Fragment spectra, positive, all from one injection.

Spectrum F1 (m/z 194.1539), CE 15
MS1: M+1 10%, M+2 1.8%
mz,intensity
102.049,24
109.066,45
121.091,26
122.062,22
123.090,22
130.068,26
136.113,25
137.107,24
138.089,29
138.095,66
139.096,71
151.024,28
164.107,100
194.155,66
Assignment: Best ion formula, uncertain: C12H20NO+. A better scan would help confirm this. Some main peaks are unassigned, so the spectrum may be mixed. It comes off at 1320 s.

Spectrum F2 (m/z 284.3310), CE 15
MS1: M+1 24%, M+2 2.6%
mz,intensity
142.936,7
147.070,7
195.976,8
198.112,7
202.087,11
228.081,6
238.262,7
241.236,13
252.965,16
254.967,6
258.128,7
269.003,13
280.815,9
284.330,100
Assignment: Best ion formula, uncertain: C19H42N+. A better scan would help confirm this. It comes off at 1321 s.

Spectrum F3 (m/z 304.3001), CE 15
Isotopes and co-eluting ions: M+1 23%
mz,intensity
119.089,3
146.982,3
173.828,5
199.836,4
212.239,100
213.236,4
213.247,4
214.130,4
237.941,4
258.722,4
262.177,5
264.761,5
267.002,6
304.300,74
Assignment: [M]+ of C21H38N; a weak lead is Benzododecinium, CCCCCCCCCCCC[N+](C)(C)Cc1ccccc1 or something close to it. Likely class: Benzene and substituted derivatives. It comes off at 1322 s.
Possible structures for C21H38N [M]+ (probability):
Benzododecinium, CCCCCCCCCCCC[N+](C)(C)Cc1ccccc1, p=57%
other, p=43%

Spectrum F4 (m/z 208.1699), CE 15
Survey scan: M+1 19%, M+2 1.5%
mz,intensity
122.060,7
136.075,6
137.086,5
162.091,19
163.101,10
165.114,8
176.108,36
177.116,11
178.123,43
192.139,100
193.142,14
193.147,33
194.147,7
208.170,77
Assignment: Best ion formula, uncertain: C13H22NO+. It comes off at 1323 s.
Possible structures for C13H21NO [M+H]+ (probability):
CC(C)(C)c1ccc(O)c(C(C)(C)C)n1 (in silico), p=13%
other, p=87%

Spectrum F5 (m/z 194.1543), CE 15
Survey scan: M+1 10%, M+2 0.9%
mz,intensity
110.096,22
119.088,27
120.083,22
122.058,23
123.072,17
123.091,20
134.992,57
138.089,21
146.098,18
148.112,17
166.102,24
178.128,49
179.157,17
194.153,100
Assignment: Best ion formula, uncertain: C12H20NO+. A better scan would help confirm this. Some main peaks are unassigned, so the spectrum may be mixed. It comes off at 1336 s.

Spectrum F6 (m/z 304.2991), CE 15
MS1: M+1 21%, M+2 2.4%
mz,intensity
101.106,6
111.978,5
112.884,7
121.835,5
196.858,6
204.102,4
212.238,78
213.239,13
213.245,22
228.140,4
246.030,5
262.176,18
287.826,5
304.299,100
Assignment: [M]+ of C21H38N; a weak lead is Benzododecinium, CCCCCCCCCCCC[N+](C)(C)Cc1ccccc1 or something close to it. Likely class: Benzene and substituted derivatives. It comes off at 1339 s.
Possible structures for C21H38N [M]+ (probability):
Benzododecinium, CCCCCCCCCCCC[N+](C)(C)Cc1ccccc1, p=57%
other, p=43%

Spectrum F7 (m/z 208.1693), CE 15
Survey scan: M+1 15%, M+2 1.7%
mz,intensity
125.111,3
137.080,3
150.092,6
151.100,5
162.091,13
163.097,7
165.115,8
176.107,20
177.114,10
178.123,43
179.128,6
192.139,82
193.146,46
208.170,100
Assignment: Best ion formula, uncertain: C13H22NO+. It comes off at 1339 s.
Possible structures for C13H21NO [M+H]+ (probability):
CC(C)(C)c1ccc(O)c(C(C)(C)C)n1 (in silico), p=13%
other, p=87%

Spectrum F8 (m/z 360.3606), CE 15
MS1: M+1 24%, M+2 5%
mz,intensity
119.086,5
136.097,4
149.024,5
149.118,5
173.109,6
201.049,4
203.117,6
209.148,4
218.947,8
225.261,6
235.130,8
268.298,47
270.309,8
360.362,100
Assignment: [M]+ of C25H46N; a weak lead is Cetalkonium, CCCCCCCCCCCCCCCC[N+](C)(C)Cc1ccccc1 or something close to it. Likely class: Benzene and substituted derivatives. It comes off at 1343 s.
Possible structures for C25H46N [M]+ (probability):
Cetalkonium, CCCCCCCCCCCCCCCC[N+](C)(C)Cc1ccccc1, p=61%
other, p=39%

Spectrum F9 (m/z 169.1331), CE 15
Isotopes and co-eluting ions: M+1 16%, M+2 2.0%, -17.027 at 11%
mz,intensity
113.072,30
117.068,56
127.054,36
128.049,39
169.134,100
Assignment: Best ion formula, uncertain: C9H17N2O+. A better scan would help confirm this. Some main peaks are unassigned, so the spectrum may be mixed. It comes off at 1357 s.

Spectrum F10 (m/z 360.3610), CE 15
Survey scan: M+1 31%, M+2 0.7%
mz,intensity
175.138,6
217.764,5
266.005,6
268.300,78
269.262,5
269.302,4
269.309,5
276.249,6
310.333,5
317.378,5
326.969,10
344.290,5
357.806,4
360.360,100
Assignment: Ranked ion formulas (unconfirmed): C25H46N+ (22% of fragment height). It comes off at 1359 s.

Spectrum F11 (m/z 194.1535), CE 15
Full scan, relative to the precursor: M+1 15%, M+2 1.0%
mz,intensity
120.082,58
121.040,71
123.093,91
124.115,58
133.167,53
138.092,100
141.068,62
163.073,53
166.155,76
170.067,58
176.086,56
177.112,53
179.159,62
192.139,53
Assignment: Best ion formula, uncertain: C12H20NO+. Some main peaks are unassigned, so the spectrum may be mixed. It comes off at 1369 s.

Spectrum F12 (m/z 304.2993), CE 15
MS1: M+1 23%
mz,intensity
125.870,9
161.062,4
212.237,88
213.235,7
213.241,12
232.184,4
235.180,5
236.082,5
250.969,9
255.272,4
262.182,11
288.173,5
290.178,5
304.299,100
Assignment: [M]+ of C21H38N; a weak lead is Benzododecinium, CCCCCCCCCCCC[N+](C)(C)Cc1ccccc1 or something close to it. Likely class: Benzene and substituted derivatives. It comes off at 1370 s.
Possible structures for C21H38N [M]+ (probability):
Benzododecinium, CCCCCCCCCCCC[N+](C)(C)Cc1ccccc1, p=57%
other, p=43%

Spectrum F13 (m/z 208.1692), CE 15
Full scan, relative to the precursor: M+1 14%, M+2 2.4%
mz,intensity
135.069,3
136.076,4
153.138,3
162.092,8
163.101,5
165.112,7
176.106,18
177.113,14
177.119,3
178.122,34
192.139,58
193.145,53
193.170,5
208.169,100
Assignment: Best ion formula, uncertain: C13H22NO+. It comes off at 1371 s.
Possible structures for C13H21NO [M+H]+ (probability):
CC(C)(C)c1ccc(O)c(C(C)(C)C)n1 (in silico), p=13%
other, p=87%

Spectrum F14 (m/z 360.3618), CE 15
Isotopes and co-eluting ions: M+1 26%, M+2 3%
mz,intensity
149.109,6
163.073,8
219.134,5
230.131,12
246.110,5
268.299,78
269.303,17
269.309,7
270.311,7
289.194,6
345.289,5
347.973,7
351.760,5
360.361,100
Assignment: [M]+ of C25H46N; a weak lead is Cetalkonium, CCCCCCCCCCCCCCCC[N+](C)(C)Cc1ccccc1 or something close to it. Likely class: Benzene and substituted derivatives. It comes off at 1377 s.
Possible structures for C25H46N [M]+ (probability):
Cetalkonium, CCCCCCCCCCCCCCCC[N+](C)(C)Cc1ccccc1, p=61%
other, p=39%

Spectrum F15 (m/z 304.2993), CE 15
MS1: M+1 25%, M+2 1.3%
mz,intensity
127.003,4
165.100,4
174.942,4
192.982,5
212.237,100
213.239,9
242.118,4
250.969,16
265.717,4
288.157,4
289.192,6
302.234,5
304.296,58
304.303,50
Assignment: [M]+ of C21H38N; a weak lead is Benzododecinium, CCCCCCCCCCCC[N+](C)(C)Cc1ccccc1 or something close to it. Likely class: Benzene and substituted derivatives. It comes off at 1387 s.
Possible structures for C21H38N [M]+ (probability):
Benzododecinium, CCCCCCCCCCCC[N+](C)(C)Cc1ccccc1, p=57%
other, p=43%

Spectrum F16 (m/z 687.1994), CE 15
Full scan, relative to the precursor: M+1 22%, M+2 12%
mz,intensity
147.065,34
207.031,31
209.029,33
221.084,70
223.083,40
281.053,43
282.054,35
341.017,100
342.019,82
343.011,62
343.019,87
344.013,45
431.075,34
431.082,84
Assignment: Likely siloxane background ion. A better scan would help confirm this. It comes off at 1400 s.

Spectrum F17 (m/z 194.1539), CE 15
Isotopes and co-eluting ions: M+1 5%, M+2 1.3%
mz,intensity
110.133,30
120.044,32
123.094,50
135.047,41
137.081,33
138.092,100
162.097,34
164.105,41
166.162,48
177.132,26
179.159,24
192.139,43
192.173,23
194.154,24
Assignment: Best ion formula, uncertain: C12H20NO+. Some main peaks are unassigned, so the spectrum may be mixed. It comes off at 1405 s.

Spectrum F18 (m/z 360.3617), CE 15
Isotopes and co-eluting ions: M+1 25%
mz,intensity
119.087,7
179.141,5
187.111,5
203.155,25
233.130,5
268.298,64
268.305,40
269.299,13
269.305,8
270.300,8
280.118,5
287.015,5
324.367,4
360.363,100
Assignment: Best ion formula, uncertain: C25H46N+. It comes off at 1409 s.

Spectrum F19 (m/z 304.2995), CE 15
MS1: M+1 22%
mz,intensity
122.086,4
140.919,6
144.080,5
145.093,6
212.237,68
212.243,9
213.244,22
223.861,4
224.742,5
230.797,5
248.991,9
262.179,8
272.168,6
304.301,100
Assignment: [M]+ of C21H38N; a weak lead is Benzododecinium, CCCCCCCCCCCC[N+](C)(C)Cc1ccccc1 or something close to it. Likely class: Benzene and substituted derivatives. It comes off at 1419 s.
Possible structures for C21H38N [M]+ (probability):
Benzododecinium, CCCCCCCCCCCC[N+](C)(C)Cc1ccccc1, p=57%
other, p=43%

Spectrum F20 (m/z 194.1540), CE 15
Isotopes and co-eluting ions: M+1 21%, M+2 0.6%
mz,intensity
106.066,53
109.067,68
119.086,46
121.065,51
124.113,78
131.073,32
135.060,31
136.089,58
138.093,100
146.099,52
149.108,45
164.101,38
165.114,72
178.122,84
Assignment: Best ion formula, uncertain: C12H20NO+. It comes off at 1421 s.

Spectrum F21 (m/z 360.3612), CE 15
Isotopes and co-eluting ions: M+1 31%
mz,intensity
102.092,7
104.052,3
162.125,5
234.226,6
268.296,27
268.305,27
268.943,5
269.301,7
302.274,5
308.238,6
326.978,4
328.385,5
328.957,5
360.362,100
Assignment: Best ion formula, uncertain: C25H46N+. It comes off at 1425 s.

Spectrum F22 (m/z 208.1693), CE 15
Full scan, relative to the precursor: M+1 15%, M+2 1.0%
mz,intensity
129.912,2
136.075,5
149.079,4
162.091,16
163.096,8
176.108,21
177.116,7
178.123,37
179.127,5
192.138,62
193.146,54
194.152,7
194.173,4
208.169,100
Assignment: Best ion formula, uncertain: C13H22NO+. It comes off at 1436 s.
Possible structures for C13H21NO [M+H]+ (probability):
CC(C)(C)c1ccc(O)c(C(C)(C)C)n1 (in silico), p=13%
other, p=87%

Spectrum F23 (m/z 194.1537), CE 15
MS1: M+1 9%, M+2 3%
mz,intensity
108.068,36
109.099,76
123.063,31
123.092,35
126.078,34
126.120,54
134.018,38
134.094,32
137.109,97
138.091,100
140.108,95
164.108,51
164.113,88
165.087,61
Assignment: Mass differences fit C4H8 to 138.091. By mass alone: 140.108 C8H14NO+, 137.109 C8H13N2+, 123.092 C7H11N2+. It comes off at 1438 s.

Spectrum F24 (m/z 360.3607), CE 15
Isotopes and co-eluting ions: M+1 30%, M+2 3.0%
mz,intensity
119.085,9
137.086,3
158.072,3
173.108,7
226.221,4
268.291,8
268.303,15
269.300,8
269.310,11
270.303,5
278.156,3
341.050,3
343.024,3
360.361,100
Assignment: Best ion formula, uncertain: C25H46N+. It comes off at 1440 s.

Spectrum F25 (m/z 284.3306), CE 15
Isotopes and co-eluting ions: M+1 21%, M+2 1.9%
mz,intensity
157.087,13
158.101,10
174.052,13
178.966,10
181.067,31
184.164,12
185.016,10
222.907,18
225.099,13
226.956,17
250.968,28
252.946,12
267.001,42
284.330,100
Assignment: No confident match or formula. It comes off at 1442 s.

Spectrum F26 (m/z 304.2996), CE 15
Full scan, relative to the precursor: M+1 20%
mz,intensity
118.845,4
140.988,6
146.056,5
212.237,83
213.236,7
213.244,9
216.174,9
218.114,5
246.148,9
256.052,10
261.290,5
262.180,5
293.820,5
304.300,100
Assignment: [M]+ of C21H38N; a weak lead is Benzododecinium, CCCCCCCCCCCC[N+](C)(C)Cc1ccccc1 or something close to it. Likely class: Benzene and substituted derivatives. It comes off at 1452 s.
Possible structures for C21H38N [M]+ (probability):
Benzododecinium, CCCCCCCCCCCC[N+](C)(C)Cc1ccccc1, p=34%
other, p=66%

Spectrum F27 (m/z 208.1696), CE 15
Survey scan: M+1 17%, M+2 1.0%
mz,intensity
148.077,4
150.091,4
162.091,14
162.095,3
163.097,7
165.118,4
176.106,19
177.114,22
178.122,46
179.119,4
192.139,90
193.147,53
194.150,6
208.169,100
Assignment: Best ion formula, uncertain: C13H22NO+. It comes off at 1453 s.
Possible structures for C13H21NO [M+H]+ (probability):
CC(C)(C)c1ccc(O)c(C(C)(C)C)n1 (in silico), p=13%
other, p=87%

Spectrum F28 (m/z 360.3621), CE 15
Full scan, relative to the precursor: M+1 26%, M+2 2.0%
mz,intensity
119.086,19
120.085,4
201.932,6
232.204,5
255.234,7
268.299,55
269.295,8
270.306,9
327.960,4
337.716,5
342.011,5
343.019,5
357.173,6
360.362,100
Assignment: [M]+ of C25H46N; a weak lead is Cetalkonium, CCCCCCCCCCCCCCCC[N+](C)(C)Cc1ccccc1 or something close to it. Likely class: Benzene and substituted derivatives. It comes off at 1473 s.
Possible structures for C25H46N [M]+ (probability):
Cetalkonium, CCCCCCCCCCCCCCCC[N+](C)(C)Cc1ccccc1, p=61%
benzyl-diethyl-tetradecylazanium, CCCCCCCCCCCCCC[N+](CC)(CC)Cc1ccccc1, p=3%
other, p=36%

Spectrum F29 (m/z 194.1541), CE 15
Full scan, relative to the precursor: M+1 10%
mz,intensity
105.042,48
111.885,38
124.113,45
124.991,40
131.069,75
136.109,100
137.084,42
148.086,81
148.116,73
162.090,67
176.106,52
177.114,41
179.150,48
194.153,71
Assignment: Best ion formula, uncertain: C12H20NO+. A better scan would help confirm this. Some main peaks are unassigned, so the spectrum may be mixed. It comes off at 1477 s.

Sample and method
MS platform: Waters SYNAPT G2-S
